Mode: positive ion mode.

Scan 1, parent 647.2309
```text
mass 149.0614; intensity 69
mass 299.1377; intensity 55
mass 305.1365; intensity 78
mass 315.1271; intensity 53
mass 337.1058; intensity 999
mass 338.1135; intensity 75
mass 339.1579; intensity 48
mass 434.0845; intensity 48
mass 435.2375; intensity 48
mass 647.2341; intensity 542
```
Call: Tentative composition C30H40NaO14+. A better scan would help confirm this. RT = 3.2 min.
Peak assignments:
  m/z 305.1365 C15H22NaO5+
  m/z 337.1058 C18H18NaO5+
  m/z 339.1579 C19H24NaO4+
  m/z 647.2341 C30H40NaO14+ (precursor)

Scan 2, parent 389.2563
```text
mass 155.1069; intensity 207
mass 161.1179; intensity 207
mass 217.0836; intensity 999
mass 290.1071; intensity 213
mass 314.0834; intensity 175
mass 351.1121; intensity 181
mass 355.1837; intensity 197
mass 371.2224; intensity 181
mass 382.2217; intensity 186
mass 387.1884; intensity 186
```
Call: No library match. No confident formula. Small ions: 161.1179 C8H17O3+, 155.1069 C9H15O2+. RT = 3.6 min

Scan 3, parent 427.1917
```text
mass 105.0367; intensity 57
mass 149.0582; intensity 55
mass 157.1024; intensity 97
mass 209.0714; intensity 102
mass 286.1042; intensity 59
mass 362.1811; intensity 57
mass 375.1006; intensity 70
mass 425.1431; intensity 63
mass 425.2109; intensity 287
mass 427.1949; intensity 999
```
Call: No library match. No confident formula. RT = 3.7 min

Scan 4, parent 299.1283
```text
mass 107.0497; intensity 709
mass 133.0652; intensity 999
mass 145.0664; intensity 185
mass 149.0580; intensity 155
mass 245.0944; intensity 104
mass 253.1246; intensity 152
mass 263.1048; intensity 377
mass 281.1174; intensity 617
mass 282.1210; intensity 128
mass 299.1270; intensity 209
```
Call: Tentatively Enterolactone, O=C1OCC(Cc2cccc(O)c2)C1Cc1cccc(O)c1 (C18H18O4, [M+H]+). A better scan would help confirm this. RT = 3.8 min.
Peak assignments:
  m/z 107.0497 C7H7O+ loss of C11H12O3
  m/z 133.0652 C9H9O+ loss of C9H10O3
  m/z 281.1174 C18H17O3+ loss of H2O
  m/z 299.1270 C18H19O4+ (precursor)
Chance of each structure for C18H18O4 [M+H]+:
  Enterolactone, O=C1OCC(Cc2cccc(O)c2)C1Cc1cccc(O)c1 (52%)
  3,4-bis[(4-hydroxyphenyl)methyl]oxolan-2-one, O=C1OCC(Cc2ccc(O)cc2)C1Cc1ccc(O)cc1 (6%)
  not listed (42%)

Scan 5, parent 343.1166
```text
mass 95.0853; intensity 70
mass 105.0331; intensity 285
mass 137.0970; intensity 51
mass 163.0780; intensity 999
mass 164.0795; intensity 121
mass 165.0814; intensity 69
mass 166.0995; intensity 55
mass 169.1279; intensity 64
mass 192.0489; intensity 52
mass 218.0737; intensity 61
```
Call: Composition C19H19O6+; not identified further. A better scan would help confirm this. Much of the strong signal is not assigned to this ion. RT = 4.2 min

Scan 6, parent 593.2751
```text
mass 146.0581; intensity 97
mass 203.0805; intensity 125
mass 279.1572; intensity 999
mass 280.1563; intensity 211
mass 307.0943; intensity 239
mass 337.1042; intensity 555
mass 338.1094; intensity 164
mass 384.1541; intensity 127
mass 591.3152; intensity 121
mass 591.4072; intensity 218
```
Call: Tentative composition C32H42NaO9+. A better scan would help confirm this. RT = 4.8 min.
Peak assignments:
  m/z 279.1572 C14H24NaO4+
  m/z 307.0943 C17H16NaO4+
  m/z 337.1042 C18H18NaO5+
  m/z 384.1541 C20H25NaO6+•

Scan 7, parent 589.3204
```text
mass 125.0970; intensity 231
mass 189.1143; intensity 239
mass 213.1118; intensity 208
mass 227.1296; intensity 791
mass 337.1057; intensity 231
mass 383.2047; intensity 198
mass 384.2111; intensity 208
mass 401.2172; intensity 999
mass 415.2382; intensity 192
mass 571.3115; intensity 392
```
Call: Composition C29H49O12+; not identified further. A better scan would help confirm this. RT = 4.9 min

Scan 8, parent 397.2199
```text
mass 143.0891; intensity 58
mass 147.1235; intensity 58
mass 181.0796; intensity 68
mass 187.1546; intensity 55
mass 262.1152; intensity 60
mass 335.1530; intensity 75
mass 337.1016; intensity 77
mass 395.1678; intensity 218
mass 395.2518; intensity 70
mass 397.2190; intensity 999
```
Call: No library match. No confident formula. Small ions: 147.1235 C5H15N4O+. RT = 5.2 min

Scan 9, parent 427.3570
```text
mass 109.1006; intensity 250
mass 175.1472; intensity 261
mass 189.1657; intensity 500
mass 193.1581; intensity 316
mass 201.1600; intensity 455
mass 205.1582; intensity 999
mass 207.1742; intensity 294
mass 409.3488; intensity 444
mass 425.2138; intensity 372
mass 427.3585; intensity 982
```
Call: Composition C29H47O2+; not identified further. A better scan would help confirm this. RT = 5.8 min

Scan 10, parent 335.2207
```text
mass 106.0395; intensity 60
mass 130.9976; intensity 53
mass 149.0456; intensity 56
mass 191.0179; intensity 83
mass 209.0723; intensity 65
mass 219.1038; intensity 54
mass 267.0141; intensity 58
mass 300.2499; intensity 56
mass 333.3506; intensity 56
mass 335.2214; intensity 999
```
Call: Tentative composition C18H32NaO4+. A better scan would help confirm this. RT = 5.9 min

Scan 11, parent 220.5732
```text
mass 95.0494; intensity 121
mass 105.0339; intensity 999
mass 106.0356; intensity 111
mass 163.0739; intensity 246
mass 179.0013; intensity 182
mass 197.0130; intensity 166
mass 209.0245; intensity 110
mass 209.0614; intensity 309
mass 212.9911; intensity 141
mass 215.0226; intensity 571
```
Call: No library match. No confident formula. RT = 6.0 min

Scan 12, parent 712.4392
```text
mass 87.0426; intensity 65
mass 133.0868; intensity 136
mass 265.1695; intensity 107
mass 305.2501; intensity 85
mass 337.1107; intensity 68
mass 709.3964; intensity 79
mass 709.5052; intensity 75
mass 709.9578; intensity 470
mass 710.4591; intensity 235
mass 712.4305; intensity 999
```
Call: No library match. No confident formula. Small ions: 133.0868 C6H13O3+. Often a marker: 133.0868 (polyethylene glycol unit); isomers are possible. RT = 6.3 min

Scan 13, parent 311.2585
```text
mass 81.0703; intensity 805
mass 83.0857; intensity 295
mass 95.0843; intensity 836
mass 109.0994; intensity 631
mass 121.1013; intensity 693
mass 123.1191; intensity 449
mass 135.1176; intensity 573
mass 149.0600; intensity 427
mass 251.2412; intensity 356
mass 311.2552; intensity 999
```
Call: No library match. No confident formula. Small ions: 135.1176 C10H15+, 121.1013 C9H13+, 83.0857 C6H11+, 81.0703 C6H9+. RT = 6.4 min

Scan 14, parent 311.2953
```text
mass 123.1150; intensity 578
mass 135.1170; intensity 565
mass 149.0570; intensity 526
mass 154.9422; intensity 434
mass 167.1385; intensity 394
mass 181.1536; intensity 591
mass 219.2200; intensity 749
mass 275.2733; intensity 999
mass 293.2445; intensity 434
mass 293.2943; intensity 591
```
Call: Tentative composition C20H39O2+. RT = 6.9 min

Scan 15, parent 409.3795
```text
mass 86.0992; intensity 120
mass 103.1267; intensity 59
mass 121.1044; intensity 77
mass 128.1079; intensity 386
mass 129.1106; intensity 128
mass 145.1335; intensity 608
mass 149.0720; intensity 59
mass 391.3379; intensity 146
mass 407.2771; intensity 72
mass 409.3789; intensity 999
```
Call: Tentative composition C25H49N2O2+. RT = 7.0 min.
Peak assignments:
  m/z 128.1079 C7H14NO+
  m/z 145.1335 C7H17N2O+
  m/z 409.3789 C25H49N2O2+ (precursor)

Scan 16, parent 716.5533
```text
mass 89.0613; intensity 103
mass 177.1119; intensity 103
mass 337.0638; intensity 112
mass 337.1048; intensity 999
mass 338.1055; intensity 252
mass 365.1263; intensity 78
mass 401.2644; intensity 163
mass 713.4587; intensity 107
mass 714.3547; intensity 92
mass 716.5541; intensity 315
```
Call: Tentative composition C36H78NO12+. A better scan would help confirm this. RT = 7.1 min

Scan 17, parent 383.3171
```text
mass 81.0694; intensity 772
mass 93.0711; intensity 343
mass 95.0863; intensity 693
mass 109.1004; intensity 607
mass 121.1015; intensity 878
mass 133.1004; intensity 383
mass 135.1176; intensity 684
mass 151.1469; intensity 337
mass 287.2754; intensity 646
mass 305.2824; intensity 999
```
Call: Tentative composition C23H43O4+. This ion alone may not settle the call. RT = 7.2 min.
Peak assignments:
  m/z 81.0694 C6H9+
  m/z 95.0863 C7H11+
  m/z 109.1004 C8H13+
  m/z 121.1015 C9H13+
  m/z 133.1004 C10H13+
  m/z 135.1176 C10H15+

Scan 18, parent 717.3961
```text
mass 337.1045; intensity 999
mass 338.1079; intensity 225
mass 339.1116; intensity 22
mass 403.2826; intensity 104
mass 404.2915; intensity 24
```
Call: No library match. Tentative formulas, best first: C38H57N2O11+ (96% of fragment height). RT = 7.3 min

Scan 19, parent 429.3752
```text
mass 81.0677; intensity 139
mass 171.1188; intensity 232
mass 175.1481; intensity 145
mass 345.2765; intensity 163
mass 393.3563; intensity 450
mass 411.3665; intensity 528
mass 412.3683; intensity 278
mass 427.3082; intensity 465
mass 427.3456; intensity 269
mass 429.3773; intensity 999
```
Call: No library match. No confident formula. RT = 7.5 min

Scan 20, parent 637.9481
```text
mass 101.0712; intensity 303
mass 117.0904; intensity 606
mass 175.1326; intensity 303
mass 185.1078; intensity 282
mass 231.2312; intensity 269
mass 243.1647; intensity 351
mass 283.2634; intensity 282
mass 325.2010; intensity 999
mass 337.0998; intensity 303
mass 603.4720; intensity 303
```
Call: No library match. No confident formula. Small ions: 101.0712 C4H9N2O+. RT = 7.7 min

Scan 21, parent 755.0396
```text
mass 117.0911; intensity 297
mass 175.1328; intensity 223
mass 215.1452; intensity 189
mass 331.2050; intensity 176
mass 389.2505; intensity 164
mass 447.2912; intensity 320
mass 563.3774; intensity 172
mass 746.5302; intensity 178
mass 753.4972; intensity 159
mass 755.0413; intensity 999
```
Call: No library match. No confident formula. Small ions: 117.0911 C6H13O2+. RT = 8.4 min

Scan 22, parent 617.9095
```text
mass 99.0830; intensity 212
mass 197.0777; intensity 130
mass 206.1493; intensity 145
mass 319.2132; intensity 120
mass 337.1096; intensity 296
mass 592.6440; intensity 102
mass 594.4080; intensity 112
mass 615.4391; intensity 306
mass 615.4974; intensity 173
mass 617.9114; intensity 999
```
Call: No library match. No confident formula. RT = 8.5 min

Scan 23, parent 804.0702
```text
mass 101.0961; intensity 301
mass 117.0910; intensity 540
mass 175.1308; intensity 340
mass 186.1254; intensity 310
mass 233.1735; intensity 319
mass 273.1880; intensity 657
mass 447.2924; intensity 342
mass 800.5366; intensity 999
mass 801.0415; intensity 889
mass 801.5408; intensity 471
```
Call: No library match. No confident formula. Small ions: 101.0961 C6H13O+. RT = 8.8 min

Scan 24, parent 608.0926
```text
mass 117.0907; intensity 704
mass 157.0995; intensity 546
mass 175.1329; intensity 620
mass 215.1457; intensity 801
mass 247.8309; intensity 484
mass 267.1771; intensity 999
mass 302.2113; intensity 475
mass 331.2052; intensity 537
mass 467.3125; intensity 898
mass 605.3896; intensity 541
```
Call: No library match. No confident formula. RT = 9.4 min

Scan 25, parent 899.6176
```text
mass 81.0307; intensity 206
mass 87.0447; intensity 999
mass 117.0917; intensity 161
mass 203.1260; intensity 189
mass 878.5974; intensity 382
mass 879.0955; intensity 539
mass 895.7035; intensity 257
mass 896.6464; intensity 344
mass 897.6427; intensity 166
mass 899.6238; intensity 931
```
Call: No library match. No confident formula. Small ions: 117.0917 C6H13O2+, 87.0447 C4H7O2+. RT = 9.5 min

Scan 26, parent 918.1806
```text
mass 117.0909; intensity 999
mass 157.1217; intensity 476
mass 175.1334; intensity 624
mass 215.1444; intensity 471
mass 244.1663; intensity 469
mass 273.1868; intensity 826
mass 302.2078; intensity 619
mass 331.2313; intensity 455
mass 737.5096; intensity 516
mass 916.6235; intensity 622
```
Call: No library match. No confident formula. RT = 9.6 min

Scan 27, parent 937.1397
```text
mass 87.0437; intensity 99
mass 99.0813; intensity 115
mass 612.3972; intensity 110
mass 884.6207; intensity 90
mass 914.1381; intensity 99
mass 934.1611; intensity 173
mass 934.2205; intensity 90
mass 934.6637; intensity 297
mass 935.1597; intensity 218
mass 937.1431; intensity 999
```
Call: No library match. No confident formula. Small ions: 99.0813 C6H11O+, 87.0437 C4H7O2+. RT = 10.4 min

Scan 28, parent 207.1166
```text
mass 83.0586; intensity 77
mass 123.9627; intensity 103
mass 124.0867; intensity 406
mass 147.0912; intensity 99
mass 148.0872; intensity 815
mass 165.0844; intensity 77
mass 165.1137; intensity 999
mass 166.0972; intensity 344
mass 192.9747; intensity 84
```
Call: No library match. No confident formula. RT = 10.7 min

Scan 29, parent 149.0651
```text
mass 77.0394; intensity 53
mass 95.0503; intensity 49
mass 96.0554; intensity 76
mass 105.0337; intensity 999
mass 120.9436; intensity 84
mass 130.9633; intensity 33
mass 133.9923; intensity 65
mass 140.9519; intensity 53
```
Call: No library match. No confident formula. Small ions: 96.0554 C4H6N3+. RT = 11.8 min

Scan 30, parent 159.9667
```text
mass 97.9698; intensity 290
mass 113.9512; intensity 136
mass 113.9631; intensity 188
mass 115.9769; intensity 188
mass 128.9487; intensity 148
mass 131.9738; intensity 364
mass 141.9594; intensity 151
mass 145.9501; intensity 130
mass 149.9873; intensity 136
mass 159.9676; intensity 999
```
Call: Likely inorganic or metal-containing ion. RT = 11.9 min

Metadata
Source: Homo sapiens
Mass spectrometer: maXis
Sample metadata: material: feces
Data set: Danone fermentation study
Keywords: fecal, fermentation, fermented foods
